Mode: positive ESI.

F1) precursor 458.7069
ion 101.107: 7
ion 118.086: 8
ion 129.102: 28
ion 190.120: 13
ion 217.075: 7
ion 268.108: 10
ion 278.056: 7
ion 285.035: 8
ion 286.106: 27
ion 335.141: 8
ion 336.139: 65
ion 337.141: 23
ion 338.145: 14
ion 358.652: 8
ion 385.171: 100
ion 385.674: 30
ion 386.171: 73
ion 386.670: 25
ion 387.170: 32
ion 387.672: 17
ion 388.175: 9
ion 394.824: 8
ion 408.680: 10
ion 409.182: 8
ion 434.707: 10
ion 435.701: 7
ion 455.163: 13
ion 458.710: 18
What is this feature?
Low-mass fragments fit 118.086 C5H12NO2+, 101.107 C5H13N2+. Retention 533 s.

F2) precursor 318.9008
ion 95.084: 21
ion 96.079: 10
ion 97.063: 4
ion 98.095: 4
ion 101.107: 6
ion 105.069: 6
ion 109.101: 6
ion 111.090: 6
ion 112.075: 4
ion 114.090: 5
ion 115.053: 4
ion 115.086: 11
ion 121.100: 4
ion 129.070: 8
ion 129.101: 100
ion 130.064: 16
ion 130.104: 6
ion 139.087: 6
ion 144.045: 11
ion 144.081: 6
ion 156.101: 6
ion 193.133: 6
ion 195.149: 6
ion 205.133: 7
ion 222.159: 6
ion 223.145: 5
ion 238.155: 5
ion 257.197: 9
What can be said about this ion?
Low-mass fragments fit 115.086 C5H11N2O+, 109.101 C8H13+, 101.107 C5H13N2+. Retention 410 s.

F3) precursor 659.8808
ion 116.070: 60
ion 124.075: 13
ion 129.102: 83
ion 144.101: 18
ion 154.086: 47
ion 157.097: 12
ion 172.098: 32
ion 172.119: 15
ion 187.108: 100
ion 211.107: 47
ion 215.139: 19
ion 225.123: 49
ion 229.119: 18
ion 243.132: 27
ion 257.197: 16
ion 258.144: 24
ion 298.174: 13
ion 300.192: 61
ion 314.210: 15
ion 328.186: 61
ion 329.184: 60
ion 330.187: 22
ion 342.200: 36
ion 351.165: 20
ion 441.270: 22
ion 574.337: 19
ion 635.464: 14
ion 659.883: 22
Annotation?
Low-mass fragments fit 116.070 C5H10NO2+. Retention 458 s.

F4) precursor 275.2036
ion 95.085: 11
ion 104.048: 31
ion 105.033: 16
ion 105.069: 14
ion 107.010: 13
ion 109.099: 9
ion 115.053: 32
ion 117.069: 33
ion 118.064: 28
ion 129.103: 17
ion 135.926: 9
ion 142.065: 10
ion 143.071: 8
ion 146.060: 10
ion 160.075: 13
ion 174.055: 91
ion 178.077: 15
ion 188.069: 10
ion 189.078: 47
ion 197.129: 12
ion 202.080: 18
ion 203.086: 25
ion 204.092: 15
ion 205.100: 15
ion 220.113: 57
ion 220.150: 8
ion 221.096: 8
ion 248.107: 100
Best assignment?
Likely calcium adduct ion: CaC17H31+. Estimated probability 0.51. Retention 497 s.

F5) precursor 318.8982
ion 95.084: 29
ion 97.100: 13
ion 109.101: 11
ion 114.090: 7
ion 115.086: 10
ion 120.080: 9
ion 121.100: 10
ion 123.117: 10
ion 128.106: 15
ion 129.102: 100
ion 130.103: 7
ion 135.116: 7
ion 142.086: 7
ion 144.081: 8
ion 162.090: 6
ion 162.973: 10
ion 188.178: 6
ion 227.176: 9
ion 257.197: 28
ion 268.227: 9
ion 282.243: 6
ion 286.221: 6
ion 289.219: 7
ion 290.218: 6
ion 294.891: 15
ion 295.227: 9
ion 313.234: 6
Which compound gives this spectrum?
Low-mass fragments fit 115.086 C5H11N2O+, 109.101 C8H13+, 97.100 C7H13+. Retention 374 s.

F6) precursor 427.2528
ion 98.095: 21 "C6H12N+"
ion 102.053: 8 "C4H8NO2+"
ion 110.071: 8 "C5H8N3+"
ion 112.111: 11 "C7H14N+"
ion 116.070: 60 "C5H10NO2+"
ion 129.101: 12
ion 133.059: 11 "C4H9N2O3+"
ion 141.139: 18 "C8H17N2+"
ion 155.118: 46 "C8H15N2O+"
ion 157.060: 6 "C6H9N2O3+"
ion 169.134: 47 "C9H17N2O+"
ion 170.135: 9
ion 183.113: 23 "C9H15N2O2+"
ion 183.149: 43 "C10H19N2O+"
ion 185.093: 11
ion 197.129: 100 "C10H17N2O2+"
ion 198.132: 10
ion 201.124: 6 "C9H17N2O3+"
ion 203.067: 8
ion 211.144: 21
ion 213.087: 6 "C9H13N2O4+"
ion 213.123: 12 "C10H17N2O3+"
ion 215.140: 8
ion 217.117: 18 "C9H17N2O4+"
ion 232.130: 8
ion 296.197: 11 "C15H26N3O3+"
ion 298.140: 6
ion 312.192: 16 "C15H26N3O4+"
What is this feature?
C20H35N4O6+; most likely C20H34N4O6 as [M+H]+. No structure assigned. Estimated probability 0.78. Retention 219 s.

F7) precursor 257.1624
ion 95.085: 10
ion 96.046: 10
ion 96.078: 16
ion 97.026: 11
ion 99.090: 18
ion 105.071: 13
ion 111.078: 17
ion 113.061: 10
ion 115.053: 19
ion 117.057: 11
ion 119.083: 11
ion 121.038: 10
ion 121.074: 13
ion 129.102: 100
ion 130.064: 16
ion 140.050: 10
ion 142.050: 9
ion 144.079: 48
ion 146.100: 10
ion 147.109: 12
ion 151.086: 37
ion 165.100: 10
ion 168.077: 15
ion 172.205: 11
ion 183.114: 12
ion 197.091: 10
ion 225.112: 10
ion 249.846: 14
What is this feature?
Candidate ion formulas, none certain: C16H21N2O+ (69% of fragment height). The first would be C16H20N2O as [M+H]+. Under C16H21N2O+: main product ions: 183.114 C14H15+, 165.100 C9H13N2O+, 151.086 C8H11N2O+, 144.079 C10H10N+, 140.050 C10H6N+, 130.064 C9H8N+, 121.074 C7H9N2+, 121.038 C6H5N2O+, 119.083 C9H11+, 115.053 C9H7+, 105.071 C8H9+, 99.090 C5H11N2+, 95.085 C7H11+. Retention 446 s.

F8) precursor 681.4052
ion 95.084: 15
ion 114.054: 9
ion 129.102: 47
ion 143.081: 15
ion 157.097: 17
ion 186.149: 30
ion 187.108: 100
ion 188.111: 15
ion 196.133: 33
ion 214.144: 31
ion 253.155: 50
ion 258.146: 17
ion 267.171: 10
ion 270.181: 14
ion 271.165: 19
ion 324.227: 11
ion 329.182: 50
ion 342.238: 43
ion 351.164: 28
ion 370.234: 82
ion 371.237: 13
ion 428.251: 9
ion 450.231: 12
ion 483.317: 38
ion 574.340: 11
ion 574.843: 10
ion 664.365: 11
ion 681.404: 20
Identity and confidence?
No confident match or formula. Retention 509 s.

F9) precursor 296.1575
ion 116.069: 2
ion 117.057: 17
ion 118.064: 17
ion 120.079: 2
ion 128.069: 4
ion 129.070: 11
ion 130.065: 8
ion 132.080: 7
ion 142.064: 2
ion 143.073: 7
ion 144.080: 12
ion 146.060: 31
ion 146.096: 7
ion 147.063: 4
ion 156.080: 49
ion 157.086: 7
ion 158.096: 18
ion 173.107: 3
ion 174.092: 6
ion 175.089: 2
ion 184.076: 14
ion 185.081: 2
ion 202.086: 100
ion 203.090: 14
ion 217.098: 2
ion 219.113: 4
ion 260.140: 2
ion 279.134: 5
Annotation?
Candidate ion formulas, none certain: C14H22N3O4+ (100% of fragment height). The first would be C14H21N3O4 as [M+H]+. Under C14H22N3O4+: peaks explained: 279.134 C14H19N2O4+, 219.113 C12H15N2O2+, 202.086 C12H12NO2+, 184.076 C12H10NO+, 174.092 C11H12NO+, 158.096 C11H12N+, 156.080 C11H10N+, 146.096 C10H12N+, 146.060 C9H8NO+, 144.080 C10H10N+, 132.080 C9H10N+, 130.065 C9H8N+, 129.070 C10H9+, 118.064 C8H8N+. Retention 158 s.

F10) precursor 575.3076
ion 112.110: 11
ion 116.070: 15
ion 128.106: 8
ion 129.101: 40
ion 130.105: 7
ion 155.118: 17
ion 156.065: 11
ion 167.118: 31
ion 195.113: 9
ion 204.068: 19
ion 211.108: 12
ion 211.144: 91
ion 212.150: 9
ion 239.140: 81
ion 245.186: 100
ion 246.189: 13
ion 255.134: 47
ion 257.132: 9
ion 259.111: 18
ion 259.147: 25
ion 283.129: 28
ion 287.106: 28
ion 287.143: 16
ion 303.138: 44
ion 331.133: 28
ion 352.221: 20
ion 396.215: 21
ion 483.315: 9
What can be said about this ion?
Low-mass fragments fit 116.070 C5H10NO2+, 112.110 C7H14N+. Retention 458 s.

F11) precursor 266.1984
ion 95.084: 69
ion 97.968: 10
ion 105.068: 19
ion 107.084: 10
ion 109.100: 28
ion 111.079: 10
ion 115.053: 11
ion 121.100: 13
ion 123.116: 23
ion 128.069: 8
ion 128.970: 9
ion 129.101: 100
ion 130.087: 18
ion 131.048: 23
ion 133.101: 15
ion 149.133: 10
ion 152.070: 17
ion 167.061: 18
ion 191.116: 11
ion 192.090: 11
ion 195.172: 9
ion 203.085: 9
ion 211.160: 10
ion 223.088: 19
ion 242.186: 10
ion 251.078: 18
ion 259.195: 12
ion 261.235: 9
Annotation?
Unassigned. Retention 416 s.

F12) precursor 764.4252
ion 102.055: 24 "C4H8NO2+"
ion 114.090: 16 "C6H12NO+"
ion 115.084: 17
ion 116.070: 100 "C5H10NO2+"
ion 129.101: 99
ion 170.060: 16 "C11H8NO+"
ion 173.128: 17
ion 213.125: 40
ion 213.158: 18
ion 215.140: 16
ion 221.127: 16
ion 227.174: 55
ion 230.113: 21
ion 257.196: 28
ion 326.240: 17
ion 340.259: 42
ion 439.326: 23
ion 442.847: 23
ion 448.849: 33
ion 449.350: 25
ion 453.343: 23
ion 552.409: 26
ion 553.414: 18
ion 561.941: 63
ion 562.439: 25
ion 567.934: 22
ion 665.366: 19
ion 764.431: 72 "C38H59N7NaO8+ (precursor)"
Identity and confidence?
C38H59N7NaO8+; most likely C38H59N7O8 as [M+Na]+. No structure assigned. Another ion of the same compound would help confirm this. Estimated probability 0.75. Retention 411 s.

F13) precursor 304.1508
ion 95.084: 4
ion 101.107: 2
ion 103.054: 4
ion 105.069: 5 "C8H9+"
ion 107.048: 5 "C7H7O+"
ion 115.054: 16 "C9H7+"
ion 116.057: 1
ion 128.061: 10
ion 129.069: 100 "C10H9+"
ion 129.102: 17
ion 130.073: 12
ion 130.105: 1
ion 131.049: 14 "C9H7O+"
ion 132.051: 2
ion 132.080: 5 "C9H10N+"
ion 133.064: 27 "C9H9O+"
ion 134.067: 3
ion 135.044: 16 "C8H7O2+"
ion 144.081: 4 "C10H10N+"
ion 153.054: 4
ion 155.061: 2
ion 157.065: 15 "C11H9O+"
ion 158.068: 2
ion 174.091: 2
ion 175.076: 3
ion 192.101: 3
ion 239.105: 1
ion 257.197: 2
What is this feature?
Best ion formula, uncertain: C17H22NO4+. Another ion of the same compound would help confirm this. Estimated probability 0.58. Retention 433 s.

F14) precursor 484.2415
ion 95.084: 41 "C7H11+"
ion 97.100: 16 "C7H13+"
ion 107.084: 15 "C8H11+"
ion 109.100: 21 "C8H13+"
ion 116.071: 14 "C5H10NO2+"
ion 117.071: 15
ion 119.085: 26 "C9H11+"
ion 123.116: 16 "C9H15+"
ion 129.069: 24 "C10H9+"
ion 129.102: 100
ion 131.087: 13 "C10H11+"
ion 133.102: 30 "C10H13+"
ion 135.116: 38 "C10H15+"
ion 149.132: 14 "C11H17+"
ion 161.097: 17 "C11H13O+"
ion 166.086: 35 "C9H12NO2+"
ion 190.122: 28 "C12H16NO+"
ion 218.120: 14
ion 257.198: 40 "C17H25N2+"
ion 263.200: 14 "C17H27O2+"
ion 267.137: 42 "C18H19O2+"
ion 304.154: 17 "C17H22NO4+"
ion 387.326: 22
ion 391.321: 22
ion 397.311: 40
ion 415.320: 66
ion 416.327: 14
ion 433.331: 27
What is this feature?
C26H34N3O6+; most likely C26H33N3O6 as [M+H]+. No structure assigned. This scan alone may not settle the call. Estimated probability 0.85. Retention 435 s.

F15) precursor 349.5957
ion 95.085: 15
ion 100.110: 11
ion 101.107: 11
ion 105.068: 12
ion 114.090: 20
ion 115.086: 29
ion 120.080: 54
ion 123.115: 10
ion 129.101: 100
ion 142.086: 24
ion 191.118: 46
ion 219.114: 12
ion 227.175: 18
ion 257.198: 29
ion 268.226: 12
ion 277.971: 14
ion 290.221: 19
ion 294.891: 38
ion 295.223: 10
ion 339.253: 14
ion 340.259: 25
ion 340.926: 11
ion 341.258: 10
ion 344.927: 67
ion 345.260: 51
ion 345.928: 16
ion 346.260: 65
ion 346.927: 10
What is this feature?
Low-mass fragments fit 115.086 C5H11N2O+, 101.107 C5H13N2+, 100.110 C6H14N+. Retention 352 s.

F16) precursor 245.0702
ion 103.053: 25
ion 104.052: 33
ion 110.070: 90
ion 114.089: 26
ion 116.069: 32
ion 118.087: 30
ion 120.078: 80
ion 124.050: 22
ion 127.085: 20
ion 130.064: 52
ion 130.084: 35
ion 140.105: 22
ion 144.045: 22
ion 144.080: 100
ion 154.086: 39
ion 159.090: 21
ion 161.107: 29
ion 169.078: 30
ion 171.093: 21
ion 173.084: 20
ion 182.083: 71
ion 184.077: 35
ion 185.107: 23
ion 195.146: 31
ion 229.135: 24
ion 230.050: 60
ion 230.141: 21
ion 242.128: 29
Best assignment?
Mass differences fit C2H8NO4P to 104.052. Low-mass fragments fit 118.087 C5H12NO2+, 116.069 C5H10NO2+. Retention 238 s.

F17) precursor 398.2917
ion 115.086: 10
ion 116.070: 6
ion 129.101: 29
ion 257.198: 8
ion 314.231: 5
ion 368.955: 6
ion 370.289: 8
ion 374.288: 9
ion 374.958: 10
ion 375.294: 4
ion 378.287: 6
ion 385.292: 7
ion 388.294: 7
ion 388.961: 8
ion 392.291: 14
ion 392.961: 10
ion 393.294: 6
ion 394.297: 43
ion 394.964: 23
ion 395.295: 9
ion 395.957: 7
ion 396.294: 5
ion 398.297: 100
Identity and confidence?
Mass differences fit HF to 378.287. Low-mass fragments fit 116.070 C5H10NO2+, 115.086 C5H11N2O+. Retention 392 s.

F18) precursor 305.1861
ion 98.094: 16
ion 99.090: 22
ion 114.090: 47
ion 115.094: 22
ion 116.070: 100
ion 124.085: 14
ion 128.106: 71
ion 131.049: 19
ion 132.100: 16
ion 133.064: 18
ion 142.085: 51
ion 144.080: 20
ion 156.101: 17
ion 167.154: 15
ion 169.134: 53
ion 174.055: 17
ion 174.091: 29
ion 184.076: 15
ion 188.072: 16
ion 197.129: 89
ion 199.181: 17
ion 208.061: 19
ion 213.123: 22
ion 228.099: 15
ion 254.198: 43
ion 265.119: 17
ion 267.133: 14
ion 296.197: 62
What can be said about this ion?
Low-mass fragments fit 167.154 C10H19N2+, 116.070 C5H10NO2+, 99.090 C5H11N2+, 98.094 C6H12N+. Retention 287 s.

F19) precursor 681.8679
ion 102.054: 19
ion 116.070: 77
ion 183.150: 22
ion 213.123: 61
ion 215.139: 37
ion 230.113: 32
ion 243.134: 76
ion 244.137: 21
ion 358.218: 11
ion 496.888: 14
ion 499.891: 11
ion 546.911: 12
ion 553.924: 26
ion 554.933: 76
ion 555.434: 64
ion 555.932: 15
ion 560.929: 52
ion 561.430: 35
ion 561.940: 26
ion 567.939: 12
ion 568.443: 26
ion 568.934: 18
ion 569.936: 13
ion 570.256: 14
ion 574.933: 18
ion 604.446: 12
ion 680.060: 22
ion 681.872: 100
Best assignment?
Low-mass fragments fit 116.070 C5H10NO2+, 102.054 C4H8NO2+. Retention 383 s.

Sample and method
Source: Photorhabdus or Xenorhabdus
Instrument: impact
Preparation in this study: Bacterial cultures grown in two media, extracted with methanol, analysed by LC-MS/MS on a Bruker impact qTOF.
Extract: methanol
Method: Bruker impact qTOF LC-MS/MS
Material: bacterial culture extract
Title: PhotoXeno Thai screen
Tags: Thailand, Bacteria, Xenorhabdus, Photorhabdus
